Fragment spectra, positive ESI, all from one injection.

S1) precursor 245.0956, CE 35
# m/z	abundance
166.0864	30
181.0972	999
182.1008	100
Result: Tentatively Cyclo(L-Pro-OMet), C[S+]([O-])CCC1NC(=O)C2CCCN2C1=O or a related isomer (C10H16N2O3S, [M+H]+). Likely class: Carboxylic acids and derivatives. Retention 212 s.
Annotated peaks: 181.0972 = C9H13N2O2+ (CH4OS lost)
Chance of each structure for C10H16N2O3S [M+H]+: Cyclo(L-Pro-OMet), C[S+]([O-])CCC1NC(=O)C2CCCN2C1=O 0.61; not listed 0.39

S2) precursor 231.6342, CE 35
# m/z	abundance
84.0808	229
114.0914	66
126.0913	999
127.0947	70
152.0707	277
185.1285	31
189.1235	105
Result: No formula scored well. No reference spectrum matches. Retention 212 s.

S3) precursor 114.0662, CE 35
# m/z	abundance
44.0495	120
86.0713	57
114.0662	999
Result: Likely Creatinine, CN1CC(=O)NC1=N (C4H7N3O, [M+H]+). Retention 212 s.
Annotated peaks: 44.0495 = C2H6N+ (C2H2N2O lost); 86.0713 = C3H8N3+ (CO lost); 114.0662 = C4H8N3O+ precursor
Chance of each structure for C4H7N3O [M+H]+: Creatinine, CN1CC(=O)NC1=N 0.85; not listed 0.15

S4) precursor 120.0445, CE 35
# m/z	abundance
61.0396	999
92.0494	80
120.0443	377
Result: The ion is C7H6NO+. May be an in-source fragment. Some main peaks are unassigned, so the spectrum may be mixed. Retention 213 s.

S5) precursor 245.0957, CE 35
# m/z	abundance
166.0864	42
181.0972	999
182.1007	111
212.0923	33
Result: Tentatively Cyclo(L-Pro-OMet), C[S+]([O-])CCC1NC(=O)C2CCCN2C1=O or a related isomer (C10H16N2O3S, [M+H]+). Likely class: Carboxylic acids and derivatives. Retention 213 s.
Annotated peaks: 166.0864 = C9H12NO2+ (CH5NOS lost); 181.0972 = C9H13N2O2+ (CH4OS lost)
Chance of each structure for C10H16N2O3S [M+H]+: Cyclo(L-Pro-OMet), C[S+]([O-])CCC1NC(=O)C2CCCN2C1=O 0.61; not listed 0.39

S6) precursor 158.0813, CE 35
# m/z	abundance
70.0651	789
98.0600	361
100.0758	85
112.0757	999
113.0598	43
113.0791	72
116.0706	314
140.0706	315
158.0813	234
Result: Likely N-acetylproline, CC(=O)N1CCCC1C(=O)O (C7H11NO3, [M+H]+). Likely class: Carboxylic acids and derivatives. Retention 213 s.
Annotated peaks: 70.0651 = C4H8N+ pyrrolinium (proline/pyrrolidine immonium); 98.0600 = C5H8NO+ (C2H4O2 lost); 100.0758 = C5H10NO+ (C2H2O2 lost); 112.0757 = C6H10NO+ (CH2O2 lost); 113.0598 = C6H9O2+ (CH3NO lost); 116.0706 = C5H10NO2+ (C2H2O lost); 140.0706 = C7H10NO2+ (H2O lost); 158.0813 = C7H12NO3+ precursor
Chance of each structure for C7H11NO3 [M+H]+: N-acetylproline, CC(=O)N1CCCC1C(=O)O 0.80; not listed 0.20

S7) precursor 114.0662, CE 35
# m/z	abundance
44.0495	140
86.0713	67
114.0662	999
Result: Likely Creatinine, CN1CC(=O)NC1=N (C4H7N3O, [M+H]+). Retention 213 s.
Annotated peaks: 44.0495 = C2H6N+ (C2H2N2O lost); 86.0713 = C3H8N3+ (CO lost); 114.0662 = C4H8N3O+ precursor
Chance of each structure for C4H7N3O [M+H]+: Creatinine, CN1CC(=O)NC1=N 0.85; not listed 0.15

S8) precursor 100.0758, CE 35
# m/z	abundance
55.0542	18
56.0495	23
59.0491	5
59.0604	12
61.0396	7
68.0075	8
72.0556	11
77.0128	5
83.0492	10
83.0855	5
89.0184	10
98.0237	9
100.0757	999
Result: The ion is C5H10NO+. Retention 214 s.

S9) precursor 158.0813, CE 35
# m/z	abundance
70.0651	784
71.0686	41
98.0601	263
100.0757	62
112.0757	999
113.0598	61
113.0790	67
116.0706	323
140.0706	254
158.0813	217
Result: Likely N-acetylproline, CC(=O)N1CCCC1C(=O)O (C7H11NO3, [M+H]+). Likely class: Carboxylic acids and derivatives. Retention 214 s.
Annotated peaks: 70.0651 = C4H8N+ pyrrolinium (proline/pyrrolidine immonium); 98.0601 = C5H8NO+ (C2H4O2 lost); 100.0757 = C5H10NO+ (C2H2O2 lost); 112.0757 = C6H10NO+ (CH2O2 lost); 113.0598 = C6H9O2+ (CH3NO lost); 116.0706 = C5H10NO2+ (C2H2O lost); 140.0706 = C7H10NO2+ (H2O lost); 158.0813 = C7H12NO3+ precursor
Chance of each structure for C7H11NO3 [M+H]+: N-acetylproline, CC(=O)N1CCCC1C(=O)O 0.80; not listed 0.20

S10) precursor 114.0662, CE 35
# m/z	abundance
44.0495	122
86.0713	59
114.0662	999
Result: Likely Creatinine, CN1CC(=O)NC1=N (C4H7N3O, [M+H]+). Retention 214 s.
Annotated peaks: 44.0495 = C2H6N+ (C2H2N2O lost); 86.0713 = C3H8N3+ (CO lost); 114.0662 = C4H8N3O+ precursor
Chance of each structure for C4H7N3O [M+H]+: Creatinine, CN1CC(=O)NC1=N 0.85; not listed 0.15

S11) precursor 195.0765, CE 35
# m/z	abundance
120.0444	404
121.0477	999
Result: Likely 4-Aminohippuric acid, Nc1ccc(C(=O)NCC(=O)O)cc1 (C9H10N2O3, [M+H]+). Some main peaks are unassigned, so the spectrum may be mixed. Retention 215 s.

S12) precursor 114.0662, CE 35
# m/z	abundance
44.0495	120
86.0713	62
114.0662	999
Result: Likely Creatinine, CN1CC(=O)NC1=N (C4H7N3O, [M+H]+). Retention 215 s.
Annotated peaks: 44.0495 = C2H6N+ (C2H2N2O lost); 86.0713 = C3H8N3+ (CO lost); 114.0662 = C4H8N3O+ precursor
Chance of each structure for C4H7N3O [M+H]+: Creatinine, CN1CC(=O)NC1=N 0.85; not listed 0.15

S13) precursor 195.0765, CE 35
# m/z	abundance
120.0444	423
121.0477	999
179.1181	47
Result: Likely 4-Aminohippuric acid, Nc1ccc(C(=O)NCC(=O)O)cc1 (C9H10N2O3, [M+H]+). Some main peaks are unassigned, so the spectrum may be mixed. Retention 216 s.

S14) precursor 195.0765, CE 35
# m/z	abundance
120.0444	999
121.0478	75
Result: Likely 4-Aminohippuric acid, Nc1ccc(C(=O)NCC(=O)O)cc1 (C9H10N2O3, [M+H]+). Retention 217 s.
Annotated peaks: 120.0444 = C7H6NO+ (piece *C(=O)c1ccc(N)cc1)
Chance of each structure for C9H10N2O3 [M+H]+: 4-Aminohippuric acid, Nc1ccc(C(=O)NCC(=O)O)cc1 0.74; not listed 0.26

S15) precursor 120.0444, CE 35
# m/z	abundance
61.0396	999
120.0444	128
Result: The ion is C7H6NO+. May be an in-source fragment. Some main peaks are unassigned, so the spectrum may be mixed. Retention 218 s.

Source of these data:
Instrument: Thermo Orbitrap Exploris 480
Preparation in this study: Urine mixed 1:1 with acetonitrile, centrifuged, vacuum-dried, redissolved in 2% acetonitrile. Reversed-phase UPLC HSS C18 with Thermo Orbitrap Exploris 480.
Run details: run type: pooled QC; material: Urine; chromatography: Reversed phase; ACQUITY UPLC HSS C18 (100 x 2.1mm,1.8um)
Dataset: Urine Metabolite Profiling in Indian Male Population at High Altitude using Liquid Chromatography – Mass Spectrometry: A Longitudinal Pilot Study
